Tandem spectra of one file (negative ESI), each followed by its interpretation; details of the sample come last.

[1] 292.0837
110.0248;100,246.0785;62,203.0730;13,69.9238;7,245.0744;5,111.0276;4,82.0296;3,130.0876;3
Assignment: Losses from the precursor: CH2O2 to 246.0785. No formula scored well. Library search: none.

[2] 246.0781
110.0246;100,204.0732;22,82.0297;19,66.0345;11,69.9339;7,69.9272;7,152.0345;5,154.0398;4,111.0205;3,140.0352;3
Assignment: No formula scored well. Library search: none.

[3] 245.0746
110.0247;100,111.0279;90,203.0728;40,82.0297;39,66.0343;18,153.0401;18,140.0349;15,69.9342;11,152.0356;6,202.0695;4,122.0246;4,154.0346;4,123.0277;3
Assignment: No formula scored well. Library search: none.

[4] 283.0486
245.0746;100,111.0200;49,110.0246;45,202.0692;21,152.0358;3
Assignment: No formula scored well. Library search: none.

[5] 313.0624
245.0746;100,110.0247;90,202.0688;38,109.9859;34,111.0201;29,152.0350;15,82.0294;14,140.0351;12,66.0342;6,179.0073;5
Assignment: No formula scored well. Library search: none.

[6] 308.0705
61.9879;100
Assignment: Best ion formula, uncertain: C13H14N3O4S-.

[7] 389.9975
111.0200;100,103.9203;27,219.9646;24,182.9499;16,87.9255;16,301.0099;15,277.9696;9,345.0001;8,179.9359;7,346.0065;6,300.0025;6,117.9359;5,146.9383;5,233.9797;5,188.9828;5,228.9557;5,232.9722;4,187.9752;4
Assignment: Likely inorganic or metal-containing ion.

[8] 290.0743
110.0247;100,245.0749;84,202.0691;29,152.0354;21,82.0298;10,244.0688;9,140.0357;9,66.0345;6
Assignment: No formula scored well. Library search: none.

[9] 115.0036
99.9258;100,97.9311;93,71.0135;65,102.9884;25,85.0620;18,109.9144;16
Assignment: C4H3O4-; most likely C4H4O4 as [M-H]-. No structure assigned.

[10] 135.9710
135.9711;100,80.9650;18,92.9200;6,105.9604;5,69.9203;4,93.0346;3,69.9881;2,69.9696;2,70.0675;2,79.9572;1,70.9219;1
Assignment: Best ion formula, uncertain: C2H2NO4S-. The call may need more than this one scan.
Peak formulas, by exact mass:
  m/z 80.9650 HO3S- loss of C2HNO
  m/z 105.9604 CNO3S- loss of CH2O
  m/z 135.9711 C2H2NO4S- (precursor)

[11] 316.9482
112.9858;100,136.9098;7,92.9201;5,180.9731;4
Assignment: Likely inorganic or metal-containing ion.

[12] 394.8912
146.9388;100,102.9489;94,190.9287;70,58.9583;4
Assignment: Likely inorganic or metal-containing ion.

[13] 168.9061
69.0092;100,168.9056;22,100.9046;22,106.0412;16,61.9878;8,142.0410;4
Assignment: No formula scored well. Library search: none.

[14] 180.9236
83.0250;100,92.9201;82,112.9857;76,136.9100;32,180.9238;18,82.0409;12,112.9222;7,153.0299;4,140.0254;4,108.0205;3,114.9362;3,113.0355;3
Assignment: Likely inorganic or metal-containing ion.

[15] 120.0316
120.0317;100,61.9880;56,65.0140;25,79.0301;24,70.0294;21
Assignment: Best ion formula, uncertain: C4H2N5-.

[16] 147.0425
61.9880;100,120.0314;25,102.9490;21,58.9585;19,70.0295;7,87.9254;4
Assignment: Losses from the precursor: HCN to 120.0314. No formula scored well. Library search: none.

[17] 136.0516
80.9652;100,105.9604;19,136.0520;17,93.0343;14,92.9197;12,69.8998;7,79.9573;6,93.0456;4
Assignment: Best ion formula, uncertain: C6H6N3O-.

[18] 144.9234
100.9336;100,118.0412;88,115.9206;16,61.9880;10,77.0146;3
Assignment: Losses from the precursor: CO2 to 100.9336. No formula scored well. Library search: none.

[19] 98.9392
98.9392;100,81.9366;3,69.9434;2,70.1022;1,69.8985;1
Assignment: Likely inorganic or metal-containing ion.

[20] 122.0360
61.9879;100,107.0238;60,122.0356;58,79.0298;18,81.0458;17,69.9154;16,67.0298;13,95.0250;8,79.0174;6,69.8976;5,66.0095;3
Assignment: Losses from the precursor: HNCO to 79.0298. No formula scored well. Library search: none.

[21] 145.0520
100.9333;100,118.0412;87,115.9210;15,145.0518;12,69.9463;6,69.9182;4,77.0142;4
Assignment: Losses from the precursor: HCN to 118.0412. No formula scored well. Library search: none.

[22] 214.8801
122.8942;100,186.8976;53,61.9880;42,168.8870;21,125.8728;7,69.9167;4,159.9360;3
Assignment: Likely inorganic or metal-containing ion.

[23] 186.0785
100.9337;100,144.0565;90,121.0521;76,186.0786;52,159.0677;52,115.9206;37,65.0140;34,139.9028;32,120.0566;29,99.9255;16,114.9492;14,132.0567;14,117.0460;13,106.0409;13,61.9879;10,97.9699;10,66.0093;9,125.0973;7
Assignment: Best ion formula, uncertain: C9H8N5-. The call may need more than this one scan.
Peak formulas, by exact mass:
  m/z 65.0140 C3HN2- loss of C6H7N3
  m/z 106.0409 C5H4N3- loss of C4H4N2
  m/z 117.0460 C7H5N2- loss of C2H3N3
  m/z 120.0566 C6H6N3- loss of C3H2N2
  m/z 121.0521 C5H5N4- loss of C4H3N
  m/z 132.0567 C7H6N3- loss of C2H2N2
  m/z 144.0565 C8H6N3- loss of CH2N2
  m/z 159.0677 C8H7N4- loss of HCN
  m/z 186.0786 C9H8N5- (precursor)

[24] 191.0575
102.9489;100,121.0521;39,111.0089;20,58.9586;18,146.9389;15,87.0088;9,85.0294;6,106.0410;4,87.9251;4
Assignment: No formula scored well. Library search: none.

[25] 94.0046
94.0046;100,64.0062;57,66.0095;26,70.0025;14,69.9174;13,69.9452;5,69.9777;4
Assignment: Ion formula C3N3O-; adduct and structure open.
